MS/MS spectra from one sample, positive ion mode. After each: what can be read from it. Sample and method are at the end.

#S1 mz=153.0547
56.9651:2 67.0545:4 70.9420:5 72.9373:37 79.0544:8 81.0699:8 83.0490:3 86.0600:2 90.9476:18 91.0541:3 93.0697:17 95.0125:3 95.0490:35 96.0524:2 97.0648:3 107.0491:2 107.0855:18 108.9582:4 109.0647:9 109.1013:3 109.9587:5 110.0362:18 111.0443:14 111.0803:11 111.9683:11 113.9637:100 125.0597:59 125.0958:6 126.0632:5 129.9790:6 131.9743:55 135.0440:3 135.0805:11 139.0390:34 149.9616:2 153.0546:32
The ion is C8H9O3+. Possibly formed in the source. Much of the strong signal is not assigned to this ion. tR 1.6 min.

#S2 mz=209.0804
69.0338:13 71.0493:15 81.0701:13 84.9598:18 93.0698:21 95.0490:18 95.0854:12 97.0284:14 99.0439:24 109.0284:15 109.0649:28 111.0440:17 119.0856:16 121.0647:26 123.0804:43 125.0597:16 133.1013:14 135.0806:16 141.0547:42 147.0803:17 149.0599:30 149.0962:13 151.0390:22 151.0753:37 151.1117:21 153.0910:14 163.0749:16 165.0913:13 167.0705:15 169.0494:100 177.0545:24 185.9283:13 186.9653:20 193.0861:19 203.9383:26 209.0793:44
The ion is C11H13O4+. A better scan would help confirm this. (p = 0.98). tR 1.5 min.
Assigned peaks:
69.0338 C4H5O+
71.0493 C4H7O+
81.0701 C6H9+
93.0698 C7H9+
95.0490 C6H7O+
95.0854 C7H11+
97.0284 C5H5O2+
99.0439 C5H7O2+
109.0284 C6H5O2+
109.0649 C7H9O+
111.0440 C6H7O2+ loss of C5H6O2
119.0856 C9H11+ loss of C2H2O4
121.0647 C8H9O+ loss of C3H4O3
125.0597 C7H9O2+ loss of C4H4O2
141.0547 C7H9O3+ loss of C4H4O
147.0803 C10H11O+ loss of CH2O3
149.0599 C9H9O2+ loss of C2H4O2
151.0390 C8H7O3+ loss of C3H6O
151.0753 C9H11O2+ loss of C2H2O2
163.0749 C10H11O2+ loss of CH2O2
165.0913 C10H13O2+ loss of CO2
167.0705 C9H11O3+ loss of C2H2O
169.0494 C8H9O4+ loss of C3H4
177.0545 C10H9O3+ loss of CH4O
209.0793 C11H13O4+ (precursor)
Candidates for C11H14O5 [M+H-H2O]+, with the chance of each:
Genipin, COC(=O)C1=COC(O)C2C(CO)=CCC12 15%
Verbenalol, COC(=O)C1=COC(O)C2C(C)CC(=O)C12 3%
none of these 82%

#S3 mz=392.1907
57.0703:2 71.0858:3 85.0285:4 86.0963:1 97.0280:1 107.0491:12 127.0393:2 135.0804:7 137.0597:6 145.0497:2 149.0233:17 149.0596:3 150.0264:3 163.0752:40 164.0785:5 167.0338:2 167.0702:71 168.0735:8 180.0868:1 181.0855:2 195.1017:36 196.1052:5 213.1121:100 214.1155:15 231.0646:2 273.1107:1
Tentatively Dihydrosyringin, COc1cc(CCCO)cc(OC)c1OC1OC(CO)C(O)C(O)C1O or a related isomer (C17H26O9, [M+NH4]+). Likely class: Organooxygen compounds. (p = 0.62). tR 1.6 min.
Assigned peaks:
85.0285 C4H5O2+
107.0491 C7H7O+
137.0597 C8H9O2+
149.0233 C8H5O3+
163.0752 C10H11O2+
167.0702 C9H11O3+
195.1017 C11H15O3+
213.1121 C11H17O4+
Candidates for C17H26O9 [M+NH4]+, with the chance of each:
Dihydrosyringin, COc1cc(CCCO)cc(OC)c1OC1OC(CO)C(O)C(O)C1O 62%
none of these 38%

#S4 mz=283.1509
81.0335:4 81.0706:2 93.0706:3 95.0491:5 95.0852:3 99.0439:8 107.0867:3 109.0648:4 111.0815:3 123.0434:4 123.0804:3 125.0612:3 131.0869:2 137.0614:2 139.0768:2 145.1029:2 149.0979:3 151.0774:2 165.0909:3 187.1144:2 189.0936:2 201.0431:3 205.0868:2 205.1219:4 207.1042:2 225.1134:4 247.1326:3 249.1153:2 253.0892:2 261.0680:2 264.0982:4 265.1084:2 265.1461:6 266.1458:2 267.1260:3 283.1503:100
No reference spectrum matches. Formula: undetermined. Fragments with one fitting formula: 111.0815 C7H11O+, 107.0867 C8H11+, 95.0852 C7H11+, 93.0706 C7H9+, 81.0706 C6H9+. tR 1.6 min.

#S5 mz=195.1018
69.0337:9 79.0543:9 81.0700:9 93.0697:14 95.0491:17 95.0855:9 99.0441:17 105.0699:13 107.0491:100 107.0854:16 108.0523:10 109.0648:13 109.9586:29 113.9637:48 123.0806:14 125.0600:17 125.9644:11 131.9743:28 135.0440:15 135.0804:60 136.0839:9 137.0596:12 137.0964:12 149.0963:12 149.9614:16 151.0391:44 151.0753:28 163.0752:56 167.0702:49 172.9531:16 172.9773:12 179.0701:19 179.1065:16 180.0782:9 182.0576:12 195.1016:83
Ion C11H15O3+, likely [M+H]+ of C11H14O3; structure open. (p = 0.79). tR 1.8 min.
Assigned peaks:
69.0337 C4H5O+
79.0543 C6H7+
81.0700 C6H9+
93.0697 C7H9+
95.0491 C6H7O+
95.0855 C7H11+
99.0441 C5H7O2+ loss of C6H8O
105.0699 C8H9+ loss of C3H6O3
107.0491 C7H7O+ loss of C4H8O2
107.0854 C8H11+ loss of C3H4O3
109.0648 C7H9O+ loss of C4H6O2
125.0600 C7H9O2+ loss of C4H6O
135.0440 C8H7O2+ loss of C3H8O
137.0596 C8H9O2+ loss of C3H6O
137.0964 C9H13O+ loss of C2H2O2
151.0391 C8H7O3+ loss of C3H8
151.0753 C9H11O2+ loss of C2H4O
163.0752 C10H11O2+ loss of CH4O
167.0702 C9H11O3+ loss of C2H4
179.0701 C10H11O3+ loss of CH4
195.1016 C11H15O3+ (precursor)

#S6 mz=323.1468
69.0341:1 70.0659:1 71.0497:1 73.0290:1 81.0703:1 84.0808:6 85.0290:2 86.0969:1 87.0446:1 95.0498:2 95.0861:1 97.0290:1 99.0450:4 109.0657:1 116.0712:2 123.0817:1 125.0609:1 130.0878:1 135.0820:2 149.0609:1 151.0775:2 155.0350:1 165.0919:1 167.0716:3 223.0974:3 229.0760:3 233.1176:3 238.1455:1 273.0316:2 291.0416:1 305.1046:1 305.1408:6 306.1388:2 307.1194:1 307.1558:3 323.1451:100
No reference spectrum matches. Formula: undetermined. Fragments with one fitting formula: 116.0712 C5H10NO2+, 109.0657 C7H9O+, 99.0450 C5H7O2+, 97.0290 C5H5O2+, 95.0861 C7H11+, 95.0498 C6H7O+, 87.0446 C4H7O2+, 86.0969 C5H12N+, 85.0290 C4H5O2+, 84.0808 C5H10N+, 81.0703 C6H9+, 73.0290 C3H5O2+, 71.0497 C4H7O+, 70.0659 C4H8N+, 69.0341 C4H5O+. Often a marker: 86.0969 (leucine or isoleucine immonium), 84.0808 (lysine or pipecolate immonium), 70.0659 (proline immonium); isomers are possible. tR 1.7 min.

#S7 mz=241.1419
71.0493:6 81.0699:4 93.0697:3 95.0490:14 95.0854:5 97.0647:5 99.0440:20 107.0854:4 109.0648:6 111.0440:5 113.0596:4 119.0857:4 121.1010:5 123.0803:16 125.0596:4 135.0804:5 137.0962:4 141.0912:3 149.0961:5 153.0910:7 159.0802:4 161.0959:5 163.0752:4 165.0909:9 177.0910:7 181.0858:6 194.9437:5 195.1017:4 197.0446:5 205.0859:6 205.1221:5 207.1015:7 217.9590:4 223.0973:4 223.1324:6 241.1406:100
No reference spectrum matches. Ranked ion formulas (unconfirmed): C13H21O4+ (87% of fragment height). The first would be C13H20O4 as [M+H]+. If C13H21O4+: fragment formulas: 223.1324 C13H19O3+, 207.1015 C12H15O3+, 205.1221 C13H17O2+, 195.1017 C11H15O3+, 181.0858 C10H13O3+, 177.0910 C11H13O2+, 165.0909 C10H13O2+, 163.0752 C10H11O2+, 161.0959 C11H13O+, 159.0802 C11H11O+, 141.0912 C8H13O2+, 137.0962 C9H13O+, 125.0596 C7H9O2+, 119.0857 C9H11+, 113.0596 C6H9O2+, 111.0440 C6H7O2+, 109.0648 C7H9O+, 107.0854 C8H11+, 99.0440 C5H7O2+, 97.0647 C6H9O+, 95.0854 C7H11+, 95.0490 C6H7O+, 93.0697 C7H9+, 81.0699 C6H9+, 71.0493 C4H7O+. Neutral losses: H2O to 223.1324, 2 H2O to 205.1221, C6H10O4 to 95.0854. tR 1.8 min.

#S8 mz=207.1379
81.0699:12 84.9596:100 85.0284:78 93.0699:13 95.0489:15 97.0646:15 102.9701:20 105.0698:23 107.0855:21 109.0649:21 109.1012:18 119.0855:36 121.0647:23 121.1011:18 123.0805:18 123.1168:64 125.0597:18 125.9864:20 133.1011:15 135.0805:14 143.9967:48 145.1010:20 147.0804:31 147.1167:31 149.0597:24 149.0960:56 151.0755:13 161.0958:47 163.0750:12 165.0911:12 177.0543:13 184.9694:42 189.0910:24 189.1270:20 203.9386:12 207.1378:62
Ion C13H19O2+, likely [M+H]+ of C13H18O2; structure open. (p = 0.84). tR 1.8 min.
Assigned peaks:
81.0699 C6H9+
85.0284 C4H5O2+
93.0699 C7H9+
95.0489 C6H7O+
97.0646 C6H9O+
105.0698 C8H9+
107.0855 C8H11+
109.0649 C7H9O+ loss of C6H10O
109.1012 C8H13+ loss of C5H6O2
119.0855 C9H11+ loss of C4H8O2
121.0647 C8H9O+ loss of C5H10O
123.1168 C9H15+ loss of C4H4O2
125.0597 C7H9O2+ loss of C6H10
145.1010 C11H13+ loss of C2H6O2
147.0804 C10H11O+ loss of C3H8O
147.1167 C11H15+ loss of C2H4O2
149.0597 C9H9O2+ loss of C4H10
151.0755 C9H11O2+ loss of C4H8
161.0958 C11H13O+ loss of C2H6O
163.0750 C10H11O2+ loss of C3H8
165.0911 C10H13O2+ loss of C3H6
189.1270 C13H17O+ loss of H2O
207.1378 C13H19O2+ (precursor)
Candidates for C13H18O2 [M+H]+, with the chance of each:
3,5,5-trimethyl-4-[(E)-3-oxobut-1-enyl]cyclohex-3-en-1-one, CC(=O)C=CC1=C(C)CC(=O)CC1(C)C 7%
4-Oxo-b-ionone, CC(=O)C=CC1=C(C)C(=O)CCC1(C)C 3%
none of these 90%

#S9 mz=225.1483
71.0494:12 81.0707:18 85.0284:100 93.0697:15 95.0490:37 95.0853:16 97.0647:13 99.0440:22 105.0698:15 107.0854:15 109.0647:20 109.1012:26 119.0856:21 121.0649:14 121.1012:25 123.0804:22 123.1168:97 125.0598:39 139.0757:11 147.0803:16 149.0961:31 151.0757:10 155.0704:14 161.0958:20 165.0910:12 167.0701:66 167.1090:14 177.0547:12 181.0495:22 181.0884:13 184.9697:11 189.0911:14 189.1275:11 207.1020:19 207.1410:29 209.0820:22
Ion C13H21O3+, likely [M+H]+ of C13H20O3; structure open. (p = 0.88). tR 1.8 min.
Assigned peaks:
71.0494 C4H7O+
81.0707 C6H9+
85.0284 C4H5O2+
93.0697 C7H9+
95.0490 C6H7O+
95.0853 C7H11+
97.0647 C6H9O+
99.0440 C5H7O2+
105.0698 C8H9+
107.0854 C8H11+
109.0647 C7H9O+
109.1012 C8H13+
119.0856 C9H11+
121.0649 C8H9O+
123.1168 C9H15+
125.0598 C7H9O2+
139.0757 C8H11O2+ loss of C5H10O
147.0803 C10H11O+ loss of C3H10O2
151.0757 C9H11O2+ loss of C4H10O
155.0704 C8H11O3+ loss of C5H10
161.0958 C11H13O+ loss of C2H8O2
165.0910 C10H13O2+ loss of C3H8O
167.0701 C9H11O3+ loss of C4H10
189.1275 C13H17O+ loss of 2 H2O

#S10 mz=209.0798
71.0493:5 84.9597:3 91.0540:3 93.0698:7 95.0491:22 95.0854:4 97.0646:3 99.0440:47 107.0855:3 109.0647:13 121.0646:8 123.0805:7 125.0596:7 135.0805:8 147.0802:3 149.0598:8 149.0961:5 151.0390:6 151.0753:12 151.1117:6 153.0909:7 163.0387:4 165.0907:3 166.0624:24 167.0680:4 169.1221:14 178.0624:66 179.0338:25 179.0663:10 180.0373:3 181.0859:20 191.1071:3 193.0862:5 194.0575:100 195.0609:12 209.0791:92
Ion C11H13O4+, likely [M+H]+ of C11H12O4; structure open. (p = 0.82). tR 1.7 min.
Assigned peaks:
71.0493 C4H7O+
93.0698 C7H9+
95.0491 C6H7O+
99.0440 C5H7O2+
109.0647 C7H9O+
121.0646 C8H9O+ loss of C3H4O3
125.0596 C7H9O2+ loss of C4H4O2
149.0598 C9H9O2+ loss of C2H4O2
151.0390 C8H7O3+ loss of C3H6O
151.0753 C9H11O2+ loss of C2H2O2
166.0624 C9H10O3+•
178.0624 C10H10O3+•
179.0338 C9H7O4+ loss of C2H6
181.0859 C10H13O3+ loss of CO
194.0575 C10H10O4+•
209.0791 C11H13O4+ (precursor)
Candidates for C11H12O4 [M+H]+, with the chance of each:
4,6,7-trimethoxy-1-benzofuran, COc1cc(OC)c2ccoc2c1OC 21%
4,5,7-trimethoxy-2-benzofuran, COc1cc(OC)c2cocc2c1OC 4%
4,5,6-trimethoxy-1-benzofuran, COc1cc2occc2c(OC)c1OC 4%
none of these 71%

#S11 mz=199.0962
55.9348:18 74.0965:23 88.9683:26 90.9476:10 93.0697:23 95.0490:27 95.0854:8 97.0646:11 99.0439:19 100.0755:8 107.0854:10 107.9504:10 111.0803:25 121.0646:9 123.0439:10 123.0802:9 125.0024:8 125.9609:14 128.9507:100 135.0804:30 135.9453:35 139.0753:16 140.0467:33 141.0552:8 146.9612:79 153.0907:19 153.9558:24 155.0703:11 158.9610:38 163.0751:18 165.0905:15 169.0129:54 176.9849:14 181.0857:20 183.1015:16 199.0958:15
The ion is C10H15O4+. A better scan would help confirm this. Much of the strong signal is not assigned to this ion. tR 1.5 min.

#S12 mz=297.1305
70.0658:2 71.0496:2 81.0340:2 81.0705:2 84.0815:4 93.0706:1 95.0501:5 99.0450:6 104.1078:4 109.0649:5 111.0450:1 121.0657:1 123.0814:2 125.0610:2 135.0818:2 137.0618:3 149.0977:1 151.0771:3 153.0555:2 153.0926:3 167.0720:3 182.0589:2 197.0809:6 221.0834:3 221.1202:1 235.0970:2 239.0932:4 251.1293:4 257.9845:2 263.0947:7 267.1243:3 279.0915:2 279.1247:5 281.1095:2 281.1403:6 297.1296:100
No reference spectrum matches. Formula: undetermined. Fragments with one fitting formula: 121.0657 C8H9O+, 111.0450 C6H7O2+, 104.1078 C5H14NO+, 99.0450 C5H7O2+, 95.0501 C6H7O+, 93.0706 C7H9+, 84.0815 C5H10N+, 81.0705 C6H9+, 81.0340 C5H5O+, 71.0496 C4H7O+, 70.0658 C4H8N+. Often a marker: 104.1078 (choline), 84.0815 (lysine or pipecolate immonium), 70.0658 (proline immonium); isomers are possible. tR 1.5 min.

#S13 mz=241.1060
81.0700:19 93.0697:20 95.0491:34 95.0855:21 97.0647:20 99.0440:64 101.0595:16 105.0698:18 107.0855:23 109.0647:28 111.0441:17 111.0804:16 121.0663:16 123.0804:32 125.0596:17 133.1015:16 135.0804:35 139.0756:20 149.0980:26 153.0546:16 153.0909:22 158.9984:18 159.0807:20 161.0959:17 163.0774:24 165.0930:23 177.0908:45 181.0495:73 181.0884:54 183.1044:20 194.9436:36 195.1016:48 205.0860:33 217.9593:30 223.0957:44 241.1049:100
Ion formula probably C12H17O5+. A better scan would help confirm this. (p = 0.74). tR 1.5 min.
Assigned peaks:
81.0700 C6H9+
93.0697 C7H9+
95.0491 C6H7O+
95.0855 C7H11+
97.0647 C6H9O+
99.0440 C5H7O2+
101.0595 C5H9O2+
105.0698 C8H9+
107.0855 C8H11+
109.0647 C7H9O+
111.0441 C6H7O2+
111.0804 C7H11O+
125.0596 C7H9O2+
139.0756 C8H11O2+
153.0546 C8H9O3+ loss of C4H8O2
159.0807 C11H11O+ loss of CH6O4
161.0959 C11H13O+ loss of CH4O4
177.0908 C11H13O2+ loss of CH2O2 + H2O
181.0495 C9H9O4+ loss of C3H8O
195.1016 C11H15O3+ loss of CH2O2
205.0860 C12H13O3+ loss of 2 H2O
223.0957 C12H15O4+ loss of H2O
241.1049 C12H17O5+ (precursor)

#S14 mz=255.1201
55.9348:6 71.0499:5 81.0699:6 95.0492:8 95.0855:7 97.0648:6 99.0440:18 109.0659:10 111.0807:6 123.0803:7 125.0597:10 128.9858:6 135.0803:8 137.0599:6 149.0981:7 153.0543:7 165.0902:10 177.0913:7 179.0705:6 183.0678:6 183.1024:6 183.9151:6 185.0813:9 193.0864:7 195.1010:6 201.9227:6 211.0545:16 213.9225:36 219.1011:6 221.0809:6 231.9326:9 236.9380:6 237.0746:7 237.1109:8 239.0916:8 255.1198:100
Ion formula probably C11H20NaO5+. A better scan would help confirm this. tR 1.6 min.

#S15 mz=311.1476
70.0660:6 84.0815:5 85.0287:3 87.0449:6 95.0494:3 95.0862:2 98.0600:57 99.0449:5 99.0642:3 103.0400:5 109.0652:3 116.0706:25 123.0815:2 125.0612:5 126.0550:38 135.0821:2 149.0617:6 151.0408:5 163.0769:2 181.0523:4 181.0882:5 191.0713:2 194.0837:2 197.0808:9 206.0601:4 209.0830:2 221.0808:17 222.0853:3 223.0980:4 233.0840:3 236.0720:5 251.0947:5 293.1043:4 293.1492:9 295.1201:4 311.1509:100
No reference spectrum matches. Formula: undetermined. Fragments with one fitting formula: 116.0706 C5H10NO2+, 99.0449 C5H7O2+, 87.0449 C4H7O2+, 84.0815 C5H10N+, 70.0660 C4H8N+. tR 1.6 min.

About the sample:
Species: Homo sapiens
Acquired on: Q Exactive
Preparation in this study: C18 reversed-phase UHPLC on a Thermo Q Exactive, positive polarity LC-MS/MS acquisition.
Method: C18 RP-UHPLC, positive mode, Q Exactive
Material: feces
Dataset: ONR HumanStudy
MassIVE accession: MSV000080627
